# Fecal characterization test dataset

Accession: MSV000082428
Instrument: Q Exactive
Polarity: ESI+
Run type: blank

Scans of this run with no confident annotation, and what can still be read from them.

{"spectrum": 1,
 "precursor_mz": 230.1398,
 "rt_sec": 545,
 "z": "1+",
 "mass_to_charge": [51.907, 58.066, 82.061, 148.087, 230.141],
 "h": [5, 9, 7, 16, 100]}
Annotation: C12H16N5+; most likely C12H15N5 as [M+H]+. No structure assigned. Confidence 0.79.
Peaks:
  58.066 C3H8N+
  148.087 C8H10N3+ (loss of C4H6N2)
  230.141 C12H16N5+ precursor

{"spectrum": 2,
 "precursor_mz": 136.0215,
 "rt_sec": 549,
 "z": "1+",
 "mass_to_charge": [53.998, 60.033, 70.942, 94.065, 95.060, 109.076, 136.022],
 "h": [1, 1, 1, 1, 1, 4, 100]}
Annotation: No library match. Formula: undetermined.

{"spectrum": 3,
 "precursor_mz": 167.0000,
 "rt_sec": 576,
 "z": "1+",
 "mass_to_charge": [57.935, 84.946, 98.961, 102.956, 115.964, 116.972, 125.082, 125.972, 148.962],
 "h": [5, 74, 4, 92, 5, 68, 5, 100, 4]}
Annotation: Reads as inorganic or metal-containing ion. Confidence 0.80.

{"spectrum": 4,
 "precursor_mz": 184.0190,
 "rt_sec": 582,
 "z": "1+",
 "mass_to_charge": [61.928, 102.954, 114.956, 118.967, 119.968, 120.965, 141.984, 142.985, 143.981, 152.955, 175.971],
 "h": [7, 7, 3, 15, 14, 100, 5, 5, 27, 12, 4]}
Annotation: Reads as inorganic or metal-containing ion. Confidence 0.80.

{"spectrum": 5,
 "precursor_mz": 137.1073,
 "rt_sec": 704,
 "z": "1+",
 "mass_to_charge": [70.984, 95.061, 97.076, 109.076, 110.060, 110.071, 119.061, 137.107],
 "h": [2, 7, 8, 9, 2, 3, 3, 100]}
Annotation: Best ion formula, uncertain: C8H13N2+. Confidence 0.84.
Peaks:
  95.061 C5H7N2+ (loss of C3H6)
  97.076 C5H9N2+ (loss of C3H4)
  109.076 C6H9N2+ (loss of C2H4)
  137.107 C8H13N2+ precursor

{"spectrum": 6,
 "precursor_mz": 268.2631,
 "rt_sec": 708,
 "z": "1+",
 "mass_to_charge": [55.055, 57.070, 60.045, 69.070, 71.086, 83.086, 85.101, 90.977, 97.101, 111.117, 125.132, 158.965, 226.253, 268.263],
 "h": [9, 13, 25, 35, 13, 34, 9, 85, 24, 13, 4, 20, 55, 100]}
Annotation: Best ion formula, uncertain: C17H34NO+. Confidence 0.80.
Peaks:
  55.055 C4H7+
  57.070 C4H9+
  60.045 C2H6NO+
  69.070 C5H9+
  71.086 C5H11+
  83.086 C6H11+
  85.101 C6H13+
  97.101 C7H13+
  111.117 C8H15+
  125.132 C9H17+
  226.253 C15H32N+ (loss of C2H2O)
  268.263 C17H34NO+ precursor
Chance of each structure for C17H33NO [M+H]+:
  N-[(E)-pentadec-2-enyl]acetamide, CCCCCCCCCCCCC=CCNC(C)=O 0.37
  none of these 0.63

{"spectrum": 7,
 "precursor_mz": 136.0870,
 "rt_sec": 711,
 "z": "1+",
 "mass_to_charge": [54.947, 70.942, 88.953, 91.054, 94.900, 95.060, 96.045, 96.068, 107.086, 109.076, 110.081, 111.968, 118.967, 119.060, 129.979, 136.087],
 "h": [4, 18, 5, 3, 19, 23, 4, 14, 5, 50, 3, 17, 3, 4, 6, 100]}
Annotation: Best ion formula, uncertain: C7H10N3+. A better scan would help confirm this. Confidence 0.90.
Peaks:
  95.060 C5H7N2+ (loss of C2H3N)
  109.076 C6H9N2+ (loss of HCN)
  119.060 C7H7N2+ (loss of NH3)
  136.087 C7H10N3+ precursor

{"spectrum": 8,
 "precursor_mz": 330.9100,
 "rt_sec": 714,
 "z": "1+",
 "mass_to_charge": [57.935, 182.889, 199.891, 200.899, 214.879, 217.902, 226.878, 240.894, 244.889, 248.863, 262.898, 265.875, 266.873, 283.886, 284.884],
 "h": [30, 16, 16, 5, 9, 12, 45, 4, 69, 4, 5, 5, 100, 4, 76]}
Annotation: Reads as inorganic or metal-containing ion. Confidence 0.80.
